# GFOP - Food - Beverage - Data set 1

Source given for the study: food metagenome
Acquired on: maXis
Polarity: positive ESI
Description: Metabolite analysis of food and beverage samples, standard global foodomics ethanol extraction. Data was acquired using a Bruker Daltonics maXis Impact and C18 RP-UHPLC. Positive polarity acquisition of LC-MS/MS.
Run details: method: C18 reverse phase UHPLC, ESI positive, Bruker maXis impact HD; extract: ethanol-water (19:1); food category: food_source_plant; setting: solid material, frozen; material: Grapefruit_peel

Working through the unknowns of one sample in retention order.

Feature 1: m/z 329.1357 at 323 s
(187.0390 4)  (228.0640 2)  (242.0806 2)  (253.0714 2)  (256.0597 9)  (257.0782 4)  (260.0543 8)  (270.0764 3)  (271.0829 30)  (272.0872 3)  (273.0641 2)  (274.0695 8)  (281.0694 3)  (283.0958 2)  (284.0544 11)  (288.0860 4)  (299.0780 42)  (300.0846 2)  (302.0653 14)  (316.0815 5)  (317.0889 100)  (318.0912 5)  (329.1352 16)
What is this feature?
Likely metal adduct ion.

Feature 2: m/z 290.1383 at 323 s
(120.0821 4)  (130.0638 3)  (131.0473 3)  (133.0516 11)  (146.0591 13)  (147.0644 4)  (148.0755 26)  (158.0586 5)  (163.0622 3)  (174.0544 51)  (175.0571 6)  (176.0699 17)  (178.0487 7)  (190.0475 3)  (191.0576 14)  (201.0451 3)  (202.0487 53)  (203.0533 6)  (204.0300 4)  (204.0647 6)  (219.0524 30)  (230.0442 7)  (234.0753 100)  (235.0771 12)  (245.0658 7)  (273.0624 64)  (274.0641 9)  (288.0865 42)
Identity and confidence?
Ion C16H20NO4+, likely [M+H]+ of C16H19NO4; structure open. Class: Quinolines and derivatives.
Peak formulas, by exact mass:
m/z 133.0516 C8H7NO+•
m/z 146.0591 C9H8NO+
m/z 148.0755 C9H10NO+
m/z 158.0586 C10H8NO+
m/z 174.0544 C10H8NO2+
m/z 176.0699 C10H10NO2+
m/z 178.0487 C9H8NO3+
m/z 191.0576 C10H9NO3+•
m/z 202.0487 C11H8NO3+
m/z 204.0647 C11H10NO3+
m/z 219.0524 C11H9NO4+•
m/z 234.0753 C12H12NO4+

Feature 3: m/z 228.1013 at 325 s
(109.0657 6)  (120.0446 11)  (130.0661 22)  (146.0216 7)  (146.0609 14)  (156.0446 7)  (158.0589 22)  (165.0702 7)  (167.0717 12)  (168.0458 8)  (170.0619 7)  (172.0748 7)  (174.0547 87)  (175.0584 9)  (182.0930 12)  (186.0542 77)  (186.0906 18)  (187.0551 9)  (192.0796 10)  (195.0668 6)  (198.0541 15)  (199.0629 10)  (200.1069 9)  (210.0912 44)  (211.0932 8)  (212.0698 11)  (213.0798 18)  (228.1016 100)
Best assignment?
[M+H]+ of C14H13NO2, probably 2,2-dimethyl-4aH-pyrano[3,2-c]quinolin-5-one, CC1(C)C=CC2C(=O)N=c3ccccc3=C2O1.
Possible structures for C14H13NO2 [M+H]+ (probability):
2,2-dimethyl-4aH-pyrano[3,2-c]quinolin-5-one, CC1(C)C=CC2C(=O)N=c3ccccc3=C2O1: 72%
other: 28%
Peak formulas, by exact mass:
m/z 120.0446 C7H6NO+
m/z 156.0446 C10H6NO+
m/z 158.0589 C10H8NO+
m/z 165.0702 C13H9+
m/z 167.0717 C12H9N+•
m/z 172.0748 C11H10NO+
m/z 174.0547 C10H8NO2+
m/z 186.0542 C11H8NO2+
m/z 186.0906 C12H12NO+
m/z 192.0796 C14H10N+
m/z 198.0541 C12H8NO2+
m/z 199.0629 C12H9NO2+•
m/z 200.1069 C13H14NO+
m/z 210.0912 C14H12NO+
m/z 212.0698 C13H10NO2+
m/z 228.1016 precursor

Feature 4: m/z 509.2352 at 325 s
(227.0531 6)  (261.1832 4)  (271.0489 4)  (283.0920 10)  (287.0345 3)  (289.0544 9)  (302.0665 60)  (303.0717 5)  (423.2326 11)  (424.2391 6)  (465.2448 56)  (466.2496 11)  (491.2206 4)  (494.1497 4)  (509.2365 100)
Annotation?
Ion formula probably C24H38NaO10+.

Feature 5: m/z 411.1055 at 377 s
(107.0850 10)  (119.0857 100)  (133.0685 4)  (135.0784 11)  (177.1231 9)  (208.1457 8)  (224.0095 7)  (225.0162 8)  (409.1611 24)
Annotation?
Ion formula probably C20H20NaO8+.
Peak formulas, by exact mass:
m/z 107.0850 C8H11+
m/z 119.0857 C9H11+
m/z 135.0784 C7H12NaO+

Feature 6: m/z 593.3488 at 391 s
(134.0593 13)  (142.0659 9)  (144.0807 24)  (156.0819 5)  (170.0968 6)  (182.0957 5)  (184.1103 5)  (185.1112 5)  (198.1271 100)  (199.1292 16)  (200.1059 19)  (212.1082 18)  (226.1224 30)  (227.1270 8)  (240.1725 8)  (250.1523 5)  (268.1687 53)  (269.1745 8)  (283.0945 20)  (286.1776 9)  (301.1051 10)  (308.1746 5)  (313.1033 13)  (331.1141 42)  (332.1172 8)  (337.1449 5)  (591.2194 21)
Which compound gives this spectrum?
Small ions: 170.0968 C12H12N+, 144.0807 C10H10N+.

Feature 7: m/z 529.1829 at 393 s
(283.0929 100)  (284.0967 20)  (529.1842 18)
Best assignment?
Ion C29H30NaO8+, likely [M+Na]+ of C29H30O8; structure open. Class: Coumarins and derivatives. Another ion of the same compound would help confirm this.
Peak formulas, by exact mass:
m/z 283.0929 C15H16NaO4+
m/z 529.1842 precursor

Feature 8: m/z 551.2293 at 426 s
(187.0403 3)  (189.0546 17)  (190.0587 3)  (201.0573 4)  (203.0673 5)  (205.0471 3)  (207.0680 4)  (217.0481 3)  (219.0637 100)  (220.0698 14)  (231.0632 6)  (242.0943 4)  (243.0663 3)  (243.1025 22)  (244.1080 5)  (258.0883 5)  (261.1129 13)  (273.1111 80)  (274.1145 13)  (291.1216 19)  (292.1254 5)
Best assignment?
Ion formula probably C31H35O9+.
Peak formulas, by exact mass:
m/z 189.0546 C11H9O3+
m/z 219.0637 C12H11O4+
m/z 231.0632 C13H11O4+
m/z 261.1129 C15H17O4+
m/z 273.1111 C16H17O4+
m/z 291.1216 C16H19O5+

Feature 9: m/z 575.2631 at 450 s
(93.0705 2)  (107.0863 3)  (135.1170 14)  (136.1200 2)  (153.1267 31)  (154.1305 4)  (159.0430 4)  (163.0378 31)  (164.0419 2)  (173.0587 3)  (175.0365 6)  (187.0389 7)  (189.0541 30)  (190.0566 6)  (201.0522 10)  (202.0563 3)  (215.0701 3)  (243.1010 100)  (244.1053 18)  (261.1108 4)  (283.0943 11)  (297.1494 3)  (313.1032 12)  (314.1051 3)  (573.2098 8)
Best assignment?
Ion C34H39O8+, likely [M+H]+ of C34H38O8; structure open. Another ion of the same compound would help confirm this.
Peak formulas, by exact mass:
m/z 135.1170 C10H15+
m/z 153.1267 C10H17O+
m/z 163.0378 C9H7O3+
m/z 187.0389 C11H7O3+
m/z 189.0541 C11H9O3+
m/z 243.1010 C15H15O3+
m/z 283.0943 C17H15O4+

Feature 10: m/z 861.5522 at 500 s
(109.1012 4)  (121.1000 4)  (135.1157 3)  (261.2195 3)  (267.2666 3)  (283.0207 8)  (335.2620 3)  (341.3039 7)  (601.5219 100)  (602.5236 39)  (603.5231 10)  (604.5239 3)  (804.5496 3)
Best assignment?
The ion is C45H82O13P+.

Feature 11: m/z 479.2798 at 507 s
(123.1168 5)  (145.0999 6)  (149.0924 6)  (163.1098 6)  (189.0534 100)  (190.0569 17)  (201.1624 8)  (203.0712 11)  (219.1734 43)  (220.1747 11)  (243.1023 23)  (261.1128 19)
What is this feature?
Ion formula probably C30H39O5+.
Peak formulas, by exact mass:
m/z 123.1168 C9H15+
m/z 145.0999 C11H13+
m/z 189.0534 C11H9O3+
m/z 201.1624 C15H21+
m/z 219.1734 C15H23O+
m/z 243.1023 C15H15O3+
m/z 261.1128 C15H17O4+
